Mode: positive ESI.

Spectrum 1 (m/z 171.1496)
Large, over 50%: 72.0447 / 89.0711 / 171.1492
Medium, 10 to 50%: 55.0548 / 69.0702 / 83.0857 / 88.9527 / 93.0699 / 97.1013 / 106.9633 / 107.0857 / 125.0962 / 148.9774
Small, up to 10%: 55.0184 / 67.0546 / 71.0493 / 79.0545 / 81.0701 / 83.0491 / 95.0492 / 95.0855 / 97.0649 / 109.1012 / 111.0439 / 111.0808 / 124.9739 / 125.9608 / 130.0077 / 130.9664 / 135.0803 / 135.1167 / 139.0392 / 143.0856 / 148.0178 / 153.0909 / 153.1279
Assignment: [M+H]+ of C9H18N2O; best candidate, uncertain: 3-Cyclohexyl-1,1-dimethylurea, CN(C)C(=O)NC1CCCCC1. Confidence 0.53. RT 4.3 min.
Ranked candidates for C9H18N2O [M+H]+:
- 53% 3-Cyclohexyl-1,1-dimethylurea, CN(C)C(=O)NC1CCCCC1
- 47% something else
Assigned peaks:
- m/z 55.0548 C4H7+
- m/z 67.0546 C5H7+
- m/z 69.0702 C5H9+
- m/z 71.0493 C4H7O+
- m/z 72.0447 C3H6NO+ (loss of C6H13N)
- m/z 79.0545 C6H7+ (loss of C3H12N2O)
- m/z 81.0701 C6H9+ (loss of C3H10N2O)
- m/z 83.0857 C6H11+ (loss of C3H8N2O)
- m/z 89.0711 C3H9N2O+ (loss of C6H10)
- m/z 93.0699 C7H9+ (loss of C2H10N2O)
- m/z 95.0855 C7H11+ (loss of C2H8N2O)
- m/z 97.0649 C6H9O+ (loss of C3H10N2)
- m/z 97.1013 C7H13+ (loss of C2H6N2O)
- m/z 107.0857 C8H11+ (loss of CH8N2O)
- m/z 109.1012 C8H13+ (loss of CH6N2O)
- m/z 111.0808 C7H11O+ (loss of C2H8N2)
- m/z 171.1492 precursor

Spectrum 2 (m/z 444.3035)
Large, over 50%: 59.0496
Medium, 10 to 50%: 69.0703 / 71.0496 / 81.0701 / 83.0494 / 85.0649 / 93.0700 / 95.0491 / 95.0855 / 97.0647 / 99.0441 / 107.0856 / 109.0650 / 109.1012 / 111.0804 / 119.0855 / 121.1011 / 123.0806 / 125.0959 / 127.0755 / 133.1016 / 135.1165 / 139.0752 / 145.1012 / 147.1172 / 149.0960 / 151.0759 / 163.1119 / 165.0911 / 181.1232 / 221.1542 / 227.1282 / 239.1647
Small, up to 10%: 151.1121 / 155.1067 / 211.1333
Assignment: By mass alone: 151.1121 C10H15O+, 147.1172 C11H15+, 145.1012 C11H13+, 135.1165 C10H15+, 119.0855 C9H11+, 109.1012 C8H13+, 109.0650 C7H9O+, 107.0856 C8H11+, 95.0855 C7H11+, 93.0700 C7H9+, 85.0649 C5H9O+, 83.0494 C5H7O+, 81.0701 C6H9+, 71.0496 C4H7O+, 69.0703 C5H9+, 59.0496 C3H7O+. RT 4.3 min.

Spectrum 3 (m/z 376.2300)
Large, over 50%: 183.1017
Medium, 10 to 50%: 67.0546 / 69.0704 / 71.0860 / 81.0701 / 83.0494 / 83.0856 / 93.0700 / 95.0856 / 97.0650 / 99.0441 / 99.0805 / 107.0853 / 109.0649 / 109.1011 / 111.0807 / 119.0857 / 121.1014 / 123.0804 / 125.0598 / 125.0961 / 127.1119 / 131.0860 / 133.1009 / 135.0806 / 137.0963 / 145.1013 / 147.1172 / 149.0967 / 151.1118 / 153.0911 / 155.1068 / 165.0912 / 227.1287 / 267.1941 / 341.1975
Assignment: Formula candidates: C16H35NNaO7+ (94% of fragment height). If right, neutral C16H35NO7, [M+Na]+. If C16H35NNaO7+: peaks explained: 267.1941 C14H28NaO3+, 183.1017 C10H15O3+, 165.0912 C10H13O2+, 155.1068 C9H15O2+, 153.0911 C9H13O2+, 151.1118 C10H15O+, 149.0967 C10H13O+, 147.1172 C11H15+, 145.1013 C11H13+, 137.0963 C9H13O+, 135.0806 C9H11O+, 131.0860 C10H11+, 127.1119 C8H15O+, 125.0598 C7H9O2+, 119.0857 C9H11+, 111.0807 C7H11O+, 109.1011 C8H13+, 109.0649 C7H9O+, 107.0853 C8H11+, 99.0805 C6H11O+, 99.0441 C5H7O2+, 97.0650 C6H9O+, 95.0856 C7H11+, 93.0700 C7H9+, 83.0856 C6H11+, 83.0494 C5H7O+, 81.0701 C6H9+, 71.0860 C5H11+, 69.0704 C5H9+, 67.0546 C5H7+. RT 4.3 min.

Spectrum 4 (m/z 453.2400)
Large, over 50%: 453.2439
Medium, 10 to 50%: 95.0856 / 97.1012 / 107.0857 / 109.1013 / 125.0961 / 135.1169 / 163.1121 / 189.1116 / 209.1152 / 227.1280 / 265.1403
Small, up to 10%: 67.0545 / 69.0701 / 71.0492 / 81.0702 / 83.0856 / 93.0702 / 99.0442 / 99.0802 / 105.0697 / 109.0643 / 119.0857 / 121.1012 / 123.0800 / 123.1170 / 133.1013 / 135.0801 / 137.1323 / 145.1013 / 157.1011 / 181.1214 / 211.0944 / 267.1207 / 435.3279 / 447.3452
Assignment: By mass alone: 163.1121 C11H15O+, 157.1011 C12H13+, 145.1013 C11H13+, 137.1323 C10H17+, 135.1169 C10H15+, 123.1170 C9H15+, 119.0857 C9H11+, 109.1013 C8H13+, 107.0857 C8H11+, 105.0697 C8H9+, 97.1012 C7H13+, 95.0856 C7H11+, 93.0702 C7H9+, 83.0856 C6H11+, 81.0702 C6H9+, 71.0492 C4H7O+, 69.0701 C5H9+, 67.0545 C5H7+. RT 4.3 min.

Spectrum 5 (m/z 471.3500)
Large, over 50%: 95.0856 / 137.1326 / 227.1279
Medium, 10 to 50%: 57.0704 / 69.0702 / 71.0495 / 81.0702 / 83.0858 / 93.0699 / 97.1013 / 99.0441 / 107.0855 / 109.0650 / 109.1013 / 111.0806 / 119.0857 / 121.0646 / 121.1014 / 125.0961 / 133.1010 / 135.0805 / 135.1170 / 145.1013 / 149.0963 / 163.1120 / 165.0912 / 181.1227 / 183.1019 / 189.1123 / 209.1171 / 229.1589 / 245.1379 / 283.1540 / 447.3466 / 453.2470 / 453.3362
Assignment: By mass alone: 163.1120 C11H15O+, 149.0963 C10H13O+, 145.1013 C11H13+, 137.1326 C10H17+, 135.1170 C10H15+, 119.0857 C9H11+, 111.0806 C7H11O+, 109.1013 C8H13+, 109.0650 C7H9O+, 107.0855 C8H11+, 97.1013 C7H13+, 95.0856 C7H11+, 93.0699 C7H9+, 83.0858 C6H11+, 81.0702 C6H9+, 71.0495 C4H7O+, 69.0702 C5H9+, 57.0704 C4H9+. Formula candidates: C27H51O4S+ (94% of fragment height). RT 4.3 min.

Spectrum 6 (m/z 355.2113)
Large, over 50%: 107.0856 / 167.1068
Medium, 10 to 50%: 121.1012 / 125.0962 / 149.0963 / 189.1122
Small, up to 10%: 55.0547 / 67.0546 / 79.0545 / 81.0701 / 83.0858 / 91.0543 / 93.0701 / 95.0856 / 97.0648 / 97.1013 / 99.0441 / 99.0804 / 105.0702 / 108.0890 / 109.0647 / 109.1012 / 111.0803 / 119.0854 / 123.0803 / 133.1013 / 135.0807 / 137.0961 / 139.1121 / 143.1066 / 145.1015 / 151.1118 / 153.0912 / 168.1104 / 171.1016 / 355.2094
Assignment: Likely formula C19H30O6 ([M+H]+, ion C19H31O6+). Confidence 0.89. RT 4.3 min.
Assigned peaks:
- m/z 81.0701 C6H9+
- m/z 93.0701 C7H9+
- m/z 95.0856 C7H11+
- m/z 97.1013 C7H13+
- m/z 107.0856 C8H11+
- m/z 149.0963 C10H13O+
- m/z 167.1068 C10H15O2+
- m/z 189.1122 C9H17O4+
- m/z 355.2094 precursor

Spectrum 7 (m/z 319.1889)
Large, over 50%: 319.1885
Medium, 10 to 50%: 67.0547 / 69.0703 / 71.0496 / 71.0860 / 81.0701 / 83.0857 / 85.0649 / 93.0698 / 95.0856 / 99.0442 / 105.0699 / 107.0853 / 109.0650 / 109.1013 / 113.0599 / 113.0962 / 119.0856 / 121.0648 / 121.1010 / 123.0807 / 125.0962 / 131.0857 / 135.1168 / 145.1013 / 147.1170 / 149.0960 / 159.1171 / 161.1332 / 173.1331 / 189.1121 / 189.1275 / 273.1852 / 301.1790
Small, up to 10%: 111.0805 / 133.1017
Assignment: Ion formula C19H27O4+; adduct and structure open. This scan alone may not settle the call. Confidence 0.96. RT 4.3 min.
Assigned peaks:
- m/z 67.0547 C5H7+
- m/z 69.0703 C5H9+
- m/z 71.0496 C4H7O+
- m/z 71.0860 C5H11+
- m/z 81.0701 C6H9+
- m/z 83.0857 C6H11+
- m/z 85.0649 C5H9O+
- m/z 93.0698 C7H9+
- m/z 95.0856 C7H11+
- m/z 99.0442 C5H7O2+
- m/z 105.0699 C8H9+
- m/z 107.0853 C8H11+
- m/z 109.0650 C7H9O+
- m/z 109.1013 C8H13+
- m/z 111.0805 C7H11O+
- m/z 113.0599 C6H9O2+
- m/z 113.0962 C7H13O+
- m/z 119.0856 C9H11+
- m/z 121.0648 C8H9O+
- m/z 131.0857 C10H11+
- m/z 135.1168 C10H15+
- m/z 145.1013 C11H13+
- m/z 147.1170 C11H15+
- m/z 149.0960 C10H13O+
- m/z 159.1171 C12H15+
- m/z 161.1332 C12H17+
- m/z 173.1331 C13H17+
- m/z 189.1121 C9H17O4+
- m/z 189.1275 C13H17O+
- m/z 273.1852 C18H25O2+ (loss of CH2O2)
- m/z 301.1790 C19H25O3+ (loss of H2O)
- m/z 319.1885 precursor

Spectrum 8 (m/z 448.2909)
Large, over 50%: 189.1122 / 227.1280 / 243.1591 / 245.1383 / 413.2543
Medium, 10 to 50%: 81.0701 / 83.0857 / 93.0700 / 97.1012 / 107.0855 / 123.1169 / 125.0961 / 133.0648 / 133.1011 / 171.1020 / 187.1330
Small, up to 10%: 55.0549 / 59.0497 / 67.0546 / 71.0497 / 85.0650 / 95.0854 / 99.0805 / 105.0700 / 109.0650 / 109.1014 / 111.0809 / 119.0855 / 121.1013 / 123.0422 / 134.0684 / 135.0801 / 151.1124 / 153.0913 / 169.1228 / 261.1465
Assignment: Tentative composition C22H42NO8+. RT 4.3 min.
Assigned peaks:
- m/z 55.0549 C4H7+
- m/z 59.0497 C3H7O+
- m/z 67.0546 C5H7+
- m/z 71.0497 C4H7O+
- m/z 81.0701 C6H9+
- m/z 83.0857 C6H11+
- m/z 85.0650 C5H9O+
- m/z 93.0700 C7H9+
- m/z 95.0854 C7H11+
- m/z 97.1012 C7H13+
- m/z 105.0700 C8H9+
- m/z 107.0855 C8H11+
- m/z 109.0650 C7H9O+
- m/z 109.1014 C8H13+
- m/z 111.0809 C7H11O+
- m/z 123.1169 C9H15+
- m/z 133.0648 C9H9O+
- m/z 135.0801 C9H11O+
- m/z 151.1124 C10H15O+
- m/z 153.0913 C9H13O2+
- m/z 169.1228 C10H17O2+
- m/z 171.1020 C9H15O3+
- m/z 187.1330 C10H19O3+
- m/z 189.1122 C9H17O4+
- m/z 227.1280 C12H19O4+
- m/z 243.1591 C13H23O4+
- m/z 245.1383 C12H21O5+
- m/z 413.2543 C22H37O7+ (loss of H2O + NH3)

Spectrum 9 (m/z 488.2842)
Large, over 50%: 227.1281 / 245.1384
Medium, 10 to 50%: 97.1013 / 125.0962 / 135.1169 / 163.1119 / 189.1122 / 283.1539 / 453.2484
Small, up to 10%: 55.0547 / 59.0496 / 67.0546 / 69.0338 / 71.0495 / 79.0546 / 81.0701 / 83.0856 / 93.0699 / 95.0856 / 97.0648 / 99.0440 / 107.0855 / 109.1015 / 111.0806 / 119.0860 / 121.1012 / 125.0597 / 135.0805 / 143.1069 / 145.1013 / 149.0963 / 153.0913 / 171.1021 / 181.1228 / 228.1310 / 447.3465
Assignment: Likely formula C24H38O9 ([M+NH4]+, ion C24H42NO9+). Another ion of the same compound would help confirm this. Confidence 0.71. RT 4.4 min.
Assigned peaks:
- m/z 81.0701 C6H9+
- m/z 83.0856 C6H11+
- m/z 93.0699 C7H9+
- m/z 95.0856 C7H11+
- m/z 97.1013 C7H13+
- m/z 99.0440 C5H7O2+
- m/z 107.0855 C8H11+
- m/z 135.1169 C10H15+
- m/z 145.1013 C11H13+
- m/z 163.1119 C11H15O+
- m/z 171.1021 C9H15O3+
- m/z 181.1228 C11H17O2+
- m/z 189.1122 C9H17O4+
- m/z 227.1281 C12H19O4+
- m/z 245.1384 C12H21O5+
- m/z 283.1539 C15H23O5+
- m/z 453.2484 C24H37O8+ (loss of H2O + NH3)

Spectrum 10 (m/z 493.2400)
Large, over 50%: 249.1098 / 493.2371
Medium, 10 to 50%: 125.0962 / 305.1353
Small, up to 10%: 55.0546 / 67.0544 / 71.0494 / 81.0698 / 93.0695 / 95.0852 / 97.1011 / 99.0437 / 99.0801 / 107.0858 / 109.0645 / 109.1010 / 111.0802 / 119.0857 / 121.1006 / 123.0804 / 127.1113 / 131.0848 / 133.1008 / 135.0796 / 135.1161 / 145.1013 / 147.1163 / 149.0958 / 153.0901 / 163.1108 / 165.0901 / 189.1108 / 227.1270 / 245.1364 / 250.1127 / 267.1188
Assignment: By mass alone: 147.1163 C11H15+, 135.1161 C10H15+, 107.0858 C8H11+, 97.1011 C7H13+, 95.0852 C7H11+, 93.0695 C7H9+, 81.0698 C6H9+. RT 4.4 min.

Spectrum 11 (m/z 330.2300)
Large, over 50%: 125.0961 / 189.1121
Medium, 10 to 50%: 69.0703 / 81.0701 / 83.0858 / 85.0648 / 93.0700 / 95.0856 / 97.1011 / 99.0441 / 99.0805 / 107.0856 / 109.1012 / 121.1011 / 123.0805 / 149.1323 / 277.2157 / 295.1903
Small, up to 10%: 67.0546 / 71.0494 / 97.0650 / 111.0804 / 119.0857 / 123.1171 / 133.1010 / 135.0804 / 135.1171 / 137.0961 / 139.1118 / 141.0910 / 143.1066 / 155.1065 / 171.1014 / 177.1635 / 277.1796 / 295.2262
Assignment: By mass alone: 149.1323 C11H17+, 135.1171 C10H15+, 123.1171 C9H15+, 119.0857 C9H11+, 109.1012 C8H13+, 107.0856 C8H11+, 97.1011 C7H13+, 97.0650 C6H9O+, 95.0856 C7H11+, 93.0700 C7H9+, 83.0858 C6H11+, 81.0701 C6H9+, 71.0494 C4H7O+, 69.0703 C5H9+, 67.0546 C5H7+. RT 4.4 min.

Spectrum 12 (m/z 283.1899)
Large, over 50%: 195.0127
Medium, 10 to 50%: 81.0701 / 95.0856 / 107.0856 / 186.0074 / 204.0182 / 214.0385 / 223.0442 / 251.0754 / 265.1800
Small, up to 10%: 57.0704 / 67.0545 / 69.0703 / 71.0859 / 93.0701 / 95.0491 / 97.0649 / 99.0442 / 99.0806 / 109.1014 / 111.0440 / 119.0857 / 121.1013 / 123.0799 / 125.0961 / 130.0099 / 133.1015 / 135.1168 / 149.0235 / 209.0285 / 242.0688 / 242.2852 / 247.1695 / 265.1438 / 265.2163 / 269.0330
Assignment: Tentative composition C16H27O4+. Some main peaks are unassigned, so the spectrum may be mixed. RT 4.4 min.

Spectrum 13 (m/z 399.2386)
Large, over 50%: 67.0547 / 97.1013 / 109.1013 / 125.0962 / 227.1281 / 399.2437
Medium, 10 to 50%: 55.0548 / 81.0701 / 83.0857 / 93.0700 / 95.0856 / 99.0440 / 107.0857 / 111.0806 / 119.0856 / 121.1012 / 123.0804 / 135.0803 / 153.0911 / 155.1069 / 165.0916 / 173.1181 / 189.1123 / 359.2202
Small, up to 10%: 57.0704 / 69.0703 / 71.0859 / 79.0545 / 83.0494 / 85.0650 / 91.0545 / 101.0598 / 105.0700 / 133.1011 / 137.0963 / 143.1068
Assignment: Formula candidates: C21H35O7+ (97% of fragment height); C22H31N4O3+ (94% of fragment height). If C21H35O7+: peaks explained: 227.1281 C12H19O4+, 189.1123 C9H17O4+, 173.1181 C9H17O3+, 165.0916 C10H13O2+, 155.1069 C9H15O2+, 153.0911 C9H13O2+, 143.1068 C8H15O2+, 137.0963 C9H13O+, 135.0803 C9H11O+, 119.0856 C9H11+, 111.0806 C7H11O+, 109.1013 C8H13+, 107.0857 C8H11+, 105.0700 C8H9+, 101.0598 C5H9O2+, 99.0440 C5H7O2+, 97.1013 C7H13+, 95.0856 C7H11+, 93.0700 C7H9+, 91.0545 C7H7+, 85.0650 C5H9O+, 83.0857 C6H11+, 83.0494 C5H7O+, 81.0701 C6H9+, 79.0545 C6H7+, 71.0859 C5H11+, 69.0703 C5H9+, 67.0547 C5H7+, 57.0704 C4H9+, 55.0548 C4H7+. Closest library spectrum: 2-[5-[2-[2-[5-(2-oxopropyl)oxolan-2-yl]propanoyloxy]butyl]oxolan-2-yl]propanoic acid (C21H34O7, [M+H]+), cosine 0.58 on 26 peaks; too weak to name it. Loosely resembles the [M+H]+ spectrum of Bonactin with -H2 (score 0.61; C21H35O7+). RT 4.4 min.

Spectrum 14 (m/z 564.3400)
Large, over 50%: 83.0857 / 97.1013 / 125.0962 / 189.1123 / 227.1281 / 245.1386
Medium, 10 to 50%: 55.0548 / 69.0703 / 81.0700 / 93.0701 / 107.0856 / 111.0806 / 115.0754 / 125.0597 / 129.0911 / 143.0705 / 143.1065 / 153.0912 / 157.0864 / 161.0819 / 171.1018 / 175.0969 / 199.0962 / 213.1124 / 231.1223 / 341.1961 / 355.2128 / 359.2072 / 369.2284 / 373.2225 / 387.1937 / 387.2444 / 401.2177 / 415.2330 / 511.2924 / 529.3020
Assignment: Tentative composition C27H50NO11+. RT 4.4 min.
Assigned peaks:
- m/z 55.0548 C4H7+
- m/z 69.0703 C5H9+
- m/z 81.0700 C6H9+
- m/z 83.0857 C6H11+
- m/z 93.0701 C7H9+
- m/z 97.1013 C7H13+
- m/z 107.0856 C8H11+
- m/z 111.0806 C7H11O+
- m/z 115.0754 C6H11O2+
- m/z 125.0597 C7H9O2+
- m/z 129.0911 C7H13O2+
- m/z 143.0705 C7H11O3+
- m/z 143.1065 C8H15O2+
- m/z 153.0912 C9H13O2+
- m/z 157.0864 C8H13O3+
- m/z 161.0819 C7H13O4+
- m/z 171.1018 C9H15O3+
- m/z 175.0969 C8H15O4+
- m/z 189.1123 C9H17O4+
- m/z 199.0962 C10H15O4+
- m/z 213.1124 C11H17O4+
- m/z 227.1281 C12H19O4+
- m/z 231.1223 C11H19O5+
- m/z 245.1386 C12H21O5+
- m/z 341.1961 C18H29O6+
- m/z 355.2128 C19H31O6+
- m/z 359.2072 C18H31O7+
- m/z 369.2284 C20H33O6+
- m/z 373.2225 C19H33O7+
- m/z 401.2177 C20H33O8+
- m/z 415.2330 C21H35O8+
- m/z 511.2924 C27H43O9+ (loss of 2 H2O + NH3)
- m/z 529.3020 C27H45O10+ (loss of H2O + NH3)

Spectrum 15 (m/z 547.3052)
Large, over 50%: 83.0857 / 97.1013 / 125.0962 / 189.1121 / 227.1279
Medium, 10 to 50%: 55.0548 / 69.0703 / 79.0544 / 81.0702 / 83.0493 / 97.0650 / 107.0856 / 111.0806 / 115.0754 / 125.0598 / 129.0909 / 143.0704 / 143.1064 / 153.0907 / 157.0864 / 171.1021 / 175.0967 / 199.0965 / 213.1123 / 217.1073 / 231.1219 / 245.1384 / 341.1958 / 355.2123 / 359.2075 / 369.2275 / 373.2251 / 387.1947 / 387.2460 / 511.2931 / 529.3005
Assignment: Formula candidates: C34H43O6+ (92% of fragment height); C26H47N2O8S+ (100% of fragment height). If C34H43O6+: peaks explained: 387.1947 C26H27O3+, 369.2275 C20H33O6+, 355.2123 C19H31O6+, 341.1958 C18H29O6+, 245.1384 C12H21O5+, 231.1219 C11H19O5+, 227.1279 C12H19O4+, 217.1073 C10H17O5+, 213.1123 C11H17O4+, 199.0965 C10H15O4+, 189.1121 C9H17O4+, 175.0967 C8H15O4+, 171.1021 C9H15O3+, 157.0864 C8H13O3+, 153.0907 C9H13O2+, 143.1064 C8H15O2+, 143.0704 C7H11O3+, 129.0909 C7H13O2+, 125.0598 C7H9O2+, 115.0754 C6H11O2+, 111.0806 C7H11O+, 107.0856 C8H11+, 97.1013 C7H13+, 97.0650 C6H9O+, 83.0857 C6H11+, 83.0493 C5H7O+, 81.0702 C6H9+, 79.0544 C6H7+, 69.0703 C5H9+, 55.0548 C4H7+. RT 4.4 min.

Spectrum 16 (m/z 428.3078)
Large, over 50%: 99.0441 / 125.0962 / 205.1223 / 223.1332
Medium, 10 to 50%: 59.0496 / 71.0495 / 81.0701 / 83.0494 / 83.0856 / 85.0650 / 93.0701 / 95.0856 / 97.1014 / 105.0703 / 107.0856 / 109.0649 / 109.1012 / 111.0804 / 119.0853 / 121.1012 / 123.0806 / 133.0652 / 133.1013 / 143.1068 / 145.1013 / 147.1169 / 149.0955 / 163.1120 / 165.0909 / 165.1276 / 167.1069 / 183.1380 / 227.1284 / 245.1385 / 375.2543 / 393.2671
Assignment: By mass alone: 163.1120 C11H15O+, 147.1169 C11H15+, 145.1013 C11H13+, 119.0853 C9H11+, 109.1012 C8H13+, 107.0856 C8H11+, 105.0703 C8H9+, 97.1014 C7H13+, 95.0856 C7H11+, 93.0701 C7H9+, 85.0650 C5H9O+, 83.0856 C6H11+, 83.0494 C5H7O+, 81.0701 C6H9+, 71.0495 C4H7O+, 59.0496 C3H7O+. RT 4.5 min.

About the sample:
Sample origin: Homo sapiens
Mass spectrometer: Q Exactive
Method: C18 positive ESI, Q Exactive
Clinical group: healthy
Extract: ethanol-water (9:1)
Material: nasal cavity
Dataset: Amerindians UrbanizationGradient
Tags: feces, urine, skin, urban
